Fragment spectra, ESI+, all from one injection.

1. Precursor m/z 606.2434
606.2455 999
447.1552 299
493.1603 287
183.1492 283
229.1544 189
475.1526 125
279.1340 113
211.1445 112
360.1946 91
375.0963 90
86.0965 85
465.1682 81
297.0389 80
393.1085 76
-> Small ions: 86.0965 C5H12N+. Often a marker: 86.0965 (leucine or isoleucine immonium); isomers are possible. Formula: undetermined. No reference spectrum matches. Retention 2.5 min.

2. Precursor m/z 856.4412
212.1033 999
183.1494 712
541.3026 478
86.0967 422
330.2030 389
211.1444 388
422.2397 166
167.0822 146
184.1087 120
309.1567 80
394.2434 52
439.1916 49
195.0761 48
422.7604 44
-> Tentative composition C37H62N9O14+. Retention 2.4 min.
Peak formulas, by exact mass: 86.0967: C5H12N+; 167.0822: C8H11N2O2+; 183.1494: C10H19N2O+; 184.1087: C8H14N3O2+; 195.0761: C9H11N2O3+; 211.1444: C11H19N2O2+; 212.1033: C9H14N3O3+; 394.2434: C18H36NO8+

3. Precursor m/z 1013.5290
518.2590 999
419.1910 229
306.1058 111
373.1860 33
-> Tentative composition C46H74N10NaO14+. Retention 2.4 min.

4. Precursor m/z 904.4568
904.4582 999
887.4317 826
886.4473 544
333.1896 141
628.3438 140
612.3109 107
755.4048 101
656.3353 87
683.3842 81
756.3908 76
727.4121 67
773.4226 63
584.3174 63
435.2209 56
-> Tentative composition C42H66N9O11S+. This scan alone may not settle the call. Retention 2.5 min.
Peak formulas, by exact mass: 886.4473: C42H64N9O10S+ (H2O lost); 887.4317: C42H63N8O11S+ (NH3 lost); 904.4582: C42H66N9O11S+ precursor

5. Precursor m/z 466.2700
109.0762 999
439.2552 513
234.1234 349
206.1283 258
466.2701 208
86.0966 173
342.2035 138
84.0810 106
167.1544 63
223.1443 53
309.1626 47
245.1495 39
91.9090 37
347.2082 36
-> Small ions: 167.1544 C10H19N2+, 109.0762 C6H9N2+, 86.0966 C5H12N+, 84.0810 C5H10N+. Often a marker: 86.0966 (leucine or isoleucine immonium); isomers are possible. Formula: undetermined. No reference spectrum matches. Retention 2.4 min.

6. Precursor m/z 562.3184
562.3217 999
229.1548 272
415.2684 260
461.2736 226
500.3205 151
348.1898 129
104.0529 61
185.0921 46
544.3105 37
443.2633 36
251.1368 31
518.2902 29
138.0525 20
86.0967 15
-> Likely formula C26H45N5O7 ([M+Na]+, ion C26H45N5NaO7+). This scan alone may not settle the call. Retention 2.4 min.
Chance of each structure for C26H45N5O7 [M+Na]+: CCC(C)C(N)C(=O)N1CCCC1C(=O)N1CCCC1C(=O)NC(CC(C)C)C(=O)NC(C(=O)O)C(C)O (0.19); CCC(C)C(N)C(=O)N1CCCC1C(=O)N1CCCC1C(=O)NC(C(=O)NC(C(=O)O)C(C)O)C(C)CC (in silico) (0.04); none of these (0.77)
Peak formulas, by exact mass: 86.0967: C5H12N+; 138.0525: C5H9NNaO2+; 185.0921: C8H13N2O3+; 229.1548: C11H21N2O3+; 251.1368: C11H20N2NaO3+; 348.1898: C16H27N3NaO4+; 443.2633: C22H36N4NaO4+; 461.2736: C22H38N4NaO5+; 500.3205: C25H43N5NaO4+ (CH2O3 lost); 544.3105: C26H43N5NaO6+ (H2O lost); 562.3217: C26H45N5NaO7+ precursor

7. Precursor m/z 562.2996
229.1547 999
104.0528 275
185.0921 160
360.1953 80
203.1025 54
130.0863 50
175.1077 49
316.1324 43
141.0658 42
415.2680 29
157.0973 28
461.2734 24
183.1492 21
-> Likely formula C26H45N5O6 ([M+K]+, ion C26H45KN5O6+). This ion alone may not settle the call. Retention 2.3 min.
Peak formulas, by exact mass: 130.0863: C6H12NO2+; 141.0658: C6H9N2O2+; 175.1077: C7H15N2O3+; 185.0921: C8H13N2O3+; 203.1025: C8H15N2O4+; 229.1547: C11H21N2O3+; 316.1324: C16H23KNO3+; 360.1953: C24H26NO2+

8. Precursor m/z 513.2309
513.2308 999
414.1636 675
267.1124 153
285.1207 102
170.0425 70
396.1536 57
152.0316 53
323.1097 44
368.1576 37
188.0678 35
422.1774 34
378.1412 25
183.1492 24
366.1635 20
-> Likely formula C24H34N4O7 ([M+Na]+, ion C24H34N4NaO7+). Likely class: Polypeptides. This ion alone may not settle the call. Retention 2.4 min.
Peak formulas, by exact mass: 152.0316: C5H7NNaO3+; 170.0425: C5H9NNaO4+; 188.0678: C9H11NNaO2+; 267.1124: C16H15N2O2+; 285.1207: C14H18N2NaO3+; 323.1097: C14H20NaO7+; 368.1576: C18H23N3NaO4+; 396.1536: C19H23N3NaO5+; 414.1636: C19H25N3NaO6+ (C5H9NO lost); 513.2308: C24H34N4NaO7+ precursor

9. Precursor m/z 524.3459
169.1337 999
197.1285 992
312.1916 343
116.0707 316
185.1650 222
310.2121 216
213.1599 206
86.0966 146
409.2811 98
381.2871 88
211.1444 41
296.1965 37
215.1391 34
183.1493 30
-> [M+H]+ of C26H45N5O6; a weak lead is CC(C)CC(NC(=O)C(N)C(C)C)C(=O)N1CCCC1C(=O)NC(C(=O)N1CCCC1C(=O)O)C(C)C or something close to it. Likely class: Polypeptides. Retention 2.5 min.
Chance of each structure for C26H45N5O6 [M+H]+: CC(C)CC(NC(=O)C(N)C(C)C)C(=O)N1CCCC1C(=O)NC(C(=O)N1CCCC1C(=O)O)C(C)C (0.59); CCC(C)C(NC(=O)C(N)C(C)C)C(=O)N1CCCC1C(=O)NC(C(=O)N1CCCC1C(=O)O)C(C)C (in silico) (0.03); none of these (0.38)
Peak formulas, by exact mass: 86.0966: C5H12N+; 116.0707: C5H10NO2+; 169.1337: C9H17N2O+; 185.1650: C10H21N2O+; 197.1285: C10H17N2O2+; 211.1444: C11H19N2O2+; 213.1599: C11H21N2O2+; 310.2121: C16H28N3O3+; 312.1916: C15H26N3O4+; 381.2871: C20H37N4O3+; 409.2811: C21H37N4O4+

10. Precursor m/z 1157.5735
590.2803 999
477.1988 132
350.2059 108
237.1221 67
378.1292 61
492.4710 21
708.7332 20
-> Tentative composition C52H82N10NaO18+. Much of the strong signal is not assigned to this ion. Retention 2.5 min.

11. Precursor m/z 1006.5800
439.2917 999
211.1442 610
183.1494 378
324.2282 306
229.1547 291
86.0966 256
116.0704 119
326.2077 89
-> Small ions: 116.0704 C5H10NO2+, 86.0966 C5H12N+. Often a marker: 86.0966 (leucine or isoleucine immonium); isomers are possible. Formula: undetermined. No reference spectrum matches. Retention 2.5 min.

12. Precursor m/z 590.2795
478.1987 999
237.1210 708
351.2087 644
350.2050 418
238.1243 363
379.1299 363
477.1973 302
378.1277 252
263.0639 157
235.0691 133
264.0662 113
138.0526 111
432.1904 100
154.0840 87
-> Likely formula C26H41N5O9 ([M+Na]+, ion C26H41N5NaO9+). Likely class: Polypeptides. Retention 2.5 min.
Peak formulas, by exact mass: 138.0526: C5H9NNaO2+; 154.0840: C6H13NNaO2+; 235.0691: C9H12N2NaO4+; 237.1210: C10H18N2NaO3+; 263.0639: C10H12N2NaO5+; 264.0662: C16H10NO3+; 378.1277: C15H21N3NaO7+

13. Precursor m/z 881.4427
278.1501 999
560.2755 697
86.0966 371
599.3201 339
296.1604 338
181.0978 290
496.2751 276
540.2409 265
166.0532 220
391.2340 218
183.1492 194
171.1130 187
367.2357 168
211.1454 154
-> Small ions: 171.1130 C8H15N2O2+, 86.0966 C5H12N+. Often a marker: 86.0966 (leucine or isoleucine immonium); isomers are possible. Formula: undetermined. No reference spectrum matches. Retention 2.4 min.

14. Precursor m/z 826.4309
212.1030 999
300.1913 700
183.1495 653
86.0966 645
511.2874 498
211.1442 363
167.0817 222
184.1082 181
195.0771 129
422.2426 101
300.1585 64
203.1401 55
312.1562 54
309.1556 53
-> Likely formula C36H59N9O13 ([M+H]+, ion C36H60N9O13+). Retention 2.4 min.
Peak formulas, by exact mass: 86.0966: C5H12N+; 167.0817: C8H11N2O2+; 183.1495: C10H19N2O+; 184.1082: C8H14N3O2+; 195.0771: C9H11N2O3+; 203.1401: C9H19N2O3+; 211.1442: C11H19N2O2+; 212.1030: C9H14N3O3+; 300.1913: C14H26N3O4+

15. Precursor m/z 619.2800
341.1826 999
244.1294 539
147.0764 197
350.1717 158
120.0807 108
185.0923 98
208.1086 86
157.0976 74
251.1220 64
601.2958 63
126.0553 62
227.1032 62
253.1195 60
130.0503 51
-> Small ions: 157.0976 C7H13N2O2+, 147.0764 C5H11N2O3+, 130.0503 C5H8NO3+, 126.0553 C6H8NO2+, 120.0807 C8H10N+. Formula: undetermined. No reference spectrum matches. Retention 2.3 min.

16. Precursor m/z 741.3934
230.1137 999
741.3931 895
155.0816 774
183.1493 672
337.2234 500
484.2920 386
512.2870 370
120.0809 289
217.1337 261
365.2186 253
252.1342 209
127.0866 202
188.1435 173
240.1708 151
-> Likely formula C36H52N8O9 ([M+H]+, ion C36H53N8O9+). Retention 2.5 min.
Chance of each structure for C36H52N8O9 [M+H]+: CCC(C)C(NC(=O)C1CCCN1C(=O)CNC(=O)C1CCCN1C(=O)C(N)Cc1ccccc1)C(=O)N1CCCC1C(=O)NC(CC(N)=O)C(=O)O (0.47); none of these (0.53)
Peak formulas, by exact mass: 120.0809: C8H10N+; 127.0866: C6H11N2O+; 155.0816: C7H11N2O2+; 183.1493: C10H19N2O+; 188.1435: C13H18N+; 217.1337: C13H17N2O+; 230.1137: C9H16N3O4+; 240.1708: C12H22N3O2+; 252.1342: C12H18N3O3+; 741.3931: C36H53N8O9+ precursor

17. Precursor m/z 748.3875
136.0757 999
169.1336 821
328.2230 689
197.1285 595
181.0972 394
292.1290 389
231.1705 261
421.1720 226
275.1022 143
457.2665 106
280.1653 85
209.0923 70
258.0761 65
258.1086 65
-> [M+H]+ of C35H53N7O11; a weak lead is CC(C)CC(NC(=O)C(NC(=O)C1CCCN1C(=O)C(CCC(=O)O)NC(=O)C(CCC(N)=O)NC(=O)C(N)Cc1ccc(O)cc1)C(C)C)C(=O)O or something close to it. Likely class: Carboxylic acids and derivatives. Retention 2.4 min.
Chance of each structure for C35H53N7O11 [M+H]+: CC(C)CC(NC(=O)C(NC(=O)C1CCCN1C(=O)C(CCC(=O)O)NC(=O)C(CCC(N)=O)NC(=O)C(N)Cc1ccc(O)cc1)C(C)C)C(=O)O (0.37); none of these (0.63)
Peak formulas, by exact mass: 136.0757: C8H10NO+; 169.1336: C9H17N2O+; 181.0972: C9H13N2O2+; 197.1285: C10H17N2O2+; 209.0923: C10H13N2O3+; 231.1705: C11H23N2O3+; 258.0761: C14H12NO4+; 258.1086: C10H16N3O5+; 275.1022: C14H15N2O4+; 280.1653: C14H22N3O3+; 292.1290: C14H18N3O4+; 328.2230: C16H30N3O4+; 457.2665: C21H37N4O7+

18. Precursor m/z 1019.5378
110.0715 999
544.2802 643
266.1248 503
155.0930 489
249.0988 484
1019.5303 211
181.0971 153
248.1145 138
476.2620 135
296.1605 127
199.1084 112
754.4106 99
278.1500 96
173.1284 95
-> Tentative composition C46H75N12O12S+. Retention 2.3 min.
Peak formulas, by exact mass: 110.0715: C5H8N3+; 155.0930: C6H11N4O+; 173.1284: C8H17N2O2+; 248.1145: C11H14N5O2+; 266.1248: C11H16N5O3+; 1019.5303: C46H75N12O12S+ precursor

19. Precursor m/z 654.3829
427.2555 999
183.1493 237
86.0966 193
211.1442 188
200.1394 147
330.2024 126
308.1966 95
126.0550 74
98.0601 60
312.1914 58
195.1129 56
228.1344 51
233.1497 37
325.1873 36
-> [M+H]+ of C30H51N7O9; a weak lead is CCC(C)C(NC(=O)C(N)CC(N)=O)C(=O)N1CCCC1C(=O)N1CCCC1C(=O)NC(CC(C)C)C(=O)NC(C(=O)O)C(C)O or something close to it. Likely class: Polypeptides. Retention 2.3 min.
Chance of each structure for C30H51N7O9 [M+H]+: CCC(C)C(NC(=O)C(N)CC(N)=O)C(=O)N1CCCC1C(=O)N1CCCC1C(=O)NC(CC(C)C)C(=O)NC(C(=O)O)C(C)O (0.51); CC(C)CC(NC(=O)C1CCCN1C(=O)C1CCCN1C(=O)C(CC(C)C)NC(=O)C(N)CC(N)=O)C(=O)NC(C(=O)O)C(C)O (0.06); CCC(C)C(NC(=O)C1CCCN1C(=O)C1CCCN1C(=O)C(NC(=O)C(N)CC(N)=O)C(C)CC)C(=O)NC(C(=O)O)C(C)O (in silico) (0.03); none of these (0.40)
Peak formulas, by exact mass: 86.0966: C5H12N+; 98.0601: C5H8NO+; 126.0550: C6H8NO2+; 183.1493: C10H19N2O+; 195.1129: C10H15N2O2+; 200.1394: C9H18N3O2+; 211.1442: C11H19N2O2+; 228.1344: C10H18N3O3+; 308.1966: C16H26N3O3+; 312.1914: C15H26N3O4+; 330.2024: C15H28N3O5+; 427.2555: C20H35N4O6+

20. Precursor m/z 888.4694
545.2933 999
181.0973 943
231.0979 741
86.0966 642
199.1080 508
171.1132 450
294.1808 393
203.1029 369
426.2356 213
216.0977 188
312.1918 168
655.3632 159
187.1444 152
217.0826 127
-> Likely formula C38H65N9O15 ([M+H]+, ion C38H66N9O15+). Likely class: Polypeptides. Retention 2.4 min.
Peak formulas, by exact mass: 86.0966: C5H12N+; 171.1132: C8H15N2O2+; 181.0973: C9H13N2O2+; 187.1444: C9H19N2O2+; 199.1080: C9H15N2O3+; 203.1029: C8H15N2O4+; 216.0977: C8H14N3O4+; 231.0979: C9H15N2O5+; 294.1808: C15H24N3O3+; 312.1918: C15H26N3O4+

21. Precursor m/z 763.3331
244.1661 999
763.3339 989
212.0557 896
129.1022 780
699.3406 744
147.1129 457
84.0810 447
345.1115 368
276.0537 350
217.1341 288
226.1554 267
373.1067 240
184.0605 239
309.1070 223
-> Tentative composition C35H51N6O11S+. Retention 2.3 min.
Peak formulas, by exact mass: 84.0810: C5H10N+; 129.1022: C6H13N2O+; 147.1129: C6H15N2O2+; 184.0605: C8H10NO4+; 212.0557: C9H10NO5+; 217.1341: C13H17N2O+; 226.1554: C11H20N3O2+; 244.1661: C11H22N3O3+; 276.0537: C10H14NO6S+; 763.3339: C35H51N6O11S+ precursor

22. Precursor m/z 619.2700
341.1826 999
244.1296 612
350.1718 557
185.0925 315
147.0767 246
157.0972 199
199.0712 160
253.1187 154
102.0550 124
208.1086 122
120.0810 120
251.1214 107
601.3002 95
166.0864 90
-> Small ions: 157.0972 C7H13N2O2+, 147.0767 C5H11N2O3+, 120.0810 C8H10N+, 102.0550 C4H8NO2+. Formula: undetermined. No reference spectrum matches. Retention 2.3 min.

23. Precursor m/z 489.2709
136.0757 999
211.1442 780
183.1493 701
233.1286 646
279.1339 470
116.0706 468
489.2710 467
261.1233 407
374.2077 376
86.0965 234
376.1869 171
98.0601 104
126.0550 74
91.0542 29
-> [M+H]+ of C25H36N4O6; a weak lead is CC(C)CC(N)C(=O)N1CCCC1C(=O)NC(Cc1ccc(O)cc1)C(=O)N1CCCC1C(=O)O or something close to it. Likely class: Polypeptides. Retention 2.3 min.
Chance of each structure for C25H36N4O6 [M+H]+: CC(C)CC(N)C(=O)N1CCCC1C(=O)NC(Cc1ccc(O)cc1)C(=O)N1CCCC1C(=O)O (0.34); CCC(C)C(N)C(=O)N1CCCC1C(=O)NC(Cc1ccc(O)cc1)C(=O)N1CCCC1C(=O)O (in silico) (0.06); none of these (0.60)
Peak formulas, by exact mass: 86.0965: C5H12N+; 98.0601: C5H8NO+; 116.0706: C5H10NO2+; 126.0550: C6H8NO2+; 136.0757: C8H10NO+; 183.1493: C10H19N2O+; 211.1442: C11H19N2O2+; 233.1286: C13H17N2O2+; 261.1233: C14H17N2O3+; 279.1339: C14H19N2O4+; 374.2077: C20H28N3O4+; 376.1869: C19H26N3O5+; 489.2710: C25H37N4O6+ precursor

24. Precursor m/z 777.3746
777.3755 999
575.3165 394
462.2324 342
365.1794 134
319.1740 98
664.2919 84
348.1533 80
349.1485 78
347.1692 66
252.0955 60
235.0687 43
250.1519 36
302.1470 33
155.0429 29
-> Likely formula C33H54N8O12 ([M+Na]+, ion C33H54N8NaO12+). Retention 2.4 min.
Peak formulas, by exact mass: 252.0955: C9H15N3NaO4+; 777.3755: C33H54N8NaO12+ precursor

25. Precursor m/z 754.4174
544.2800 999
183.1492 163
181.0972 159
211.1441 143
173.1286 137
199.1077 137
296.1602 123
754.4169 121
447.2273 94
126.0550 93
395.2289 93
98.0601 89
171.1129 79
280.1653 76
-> Likely formula C35H59N7O9S ([M+H]+, ion C35H60N7O9S+). Retention 2.5 min.
Chance of each structure for C35H59N7O9S [M+H]+: CCC(C)C(NC(=O)C1CCCN1)C(=O)N1CCCC1C(=O)N1CCCC1C(=O)NC(C(=O)NC(C(=O)NC(CCSC)C(=O)O)C(C)C)C(C)O (in silico) (0.11); none of these (0.89)
Peak formulas, by exact mass: 98.0601: C5H8NO+; 126.0550: C6H8NO2+; 171.1129: C8H15N2O2+; 173.1286: C8H17N2O2+; 181.0972: C9H13N2O2+; 183.1492: C10H19N2O+; 199.1077: C9H15N2O3+; 211.1441: C11H19N2O2+; 280.1653: C14H22N3O3+; 296.1602: C14H22N3O4+; 447.2273: C19H35N4O6S+; 754.4169: C35H60N7O9S+ precursor

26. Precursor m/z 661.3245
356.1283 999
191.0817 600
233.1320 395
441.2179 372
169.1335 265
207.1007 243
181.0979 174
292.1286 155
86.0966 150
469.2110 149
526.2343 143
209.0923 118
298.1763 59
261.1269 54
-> Small ions: 169.1335 C9H17N2O+, 86.0966 C5H12N+. Formula: undetermined. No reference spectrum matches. Retention 2.3 min.

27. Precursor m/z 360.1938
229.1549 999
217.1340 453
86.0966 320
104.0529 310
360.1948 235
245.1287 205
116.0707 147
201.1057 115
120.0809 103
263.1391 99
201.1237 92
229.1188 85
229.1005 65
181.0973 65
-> Likely formula C16H29N3O4S ([M+H]+, ion C16H30N3O4S+). Retention 2.2 min.
Chance of each structure for C16H29N3O4S [M+H]+: Met-Pro-Ile, CCC(C)C(NC(=O)C1CCCN1C(=O)C(N)CCSC)C(=O)O (0.26); Met-Pro-Leu, CSCCC(N)C(=O)N1CCCC1C(=O)NC(CC(C)C)C(=O)O (0.21); none of these (0.53)
Peak formulas, by exact mass: 86.0966: C5H12N+; 104.0529: C4H10NS+; 116.0707: C5H10NO2+; 120.0809: C8H10N+; 181.0973: C9H13N2O2+; 201.1057: C9H17N2OS+; 201.1237: C9H17N2O3+; 217.1340: C13H17N2O+; 229.1005: C10H17N2O2S+; 229.1188: C10H17N2O4+; 229.1549: C11H21N2O3+; 245.1287: C14H17N2O2+; 263.1391: C14H19N2O3+ (C2H11NOS lost); 360.1948: C16H30N3O4S+ precursor

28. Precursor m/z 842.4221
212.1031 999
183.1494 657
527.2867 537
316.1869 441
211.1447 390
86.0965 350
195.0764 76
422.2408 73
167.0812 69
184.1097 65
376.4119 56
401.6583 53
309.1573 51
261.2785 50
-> Tentative composition C36H60N9O14+. Retention 2.3 min.
Peak formulas, by exact mass: 86.0965: C5H12N+; 167.0812: C8H11N2O2+; 183.1494: C10H19N2O+; 195.0764: C9H11N2O3+; 211.1447: C11H19N2O2+; 212.1031: C9H14N3O3+; 309.1573: C15H17N8+; 316.1869: C14H26N3O5+

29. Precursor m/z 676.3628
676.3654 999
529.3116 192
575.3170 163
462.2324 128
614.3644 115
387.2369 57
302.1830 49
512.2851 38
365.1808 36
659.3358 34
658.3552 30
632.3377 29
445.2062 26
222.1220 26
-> [M+Na]+ of C30H51N7O9; a weak lead is CCC(C)C(NC(=O)C(N)CC(N)=O)C(=O)N1CCCC1C(=O)N1CCCC1C(=O)NC(CC(C)C)C(=O)NC(C(=O)O)C(C)O or something close to it. Likely class: Polypeptides. Retention 2.3 min.
Chance of each structure for C30H51N7O9 [M+Na]+: CCC(C)C(NC(=O)C(N)CC(N)=O)C(=O)N1CCCC1C(=O)N1CCCC1C(=O)NC(CC(C)C)C(=O)NC(C(=O)O)C(C)O (0.53); CC(C)CC(NC(=O)C1CCCN1C(=O)C1CCCN1C(=O)C(CC(C)C)NC(=O)C(N)CC(N)=O)C(=O)NC(C(=O)O)C(C)O (0.07); none of these (0.40)
Peak formulas, by exact mass: 222.1220: C9H17N3NaO2+; 445.2062: C20H30N4NaO6+; 614.3644: C29H49N7NaO6+ (CH2O3 lost); 632.3377: C28H47N7NaO8+ (C2H4O lost); 658.3552: C30H49N7NaO8+ (H2O lost); 659.3358: C30H48N6NaO9+ (NH3 lost); 676.3654: C30H51N7NaO9+ precursor

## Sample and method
Listed for the study as a whole: Pseudomonas, Bacillus
MS platform: Q Exactive
Time: 96 hours
Strain: 1606
Medium: LB
Dataset: Pseud Bac timecourse
Repository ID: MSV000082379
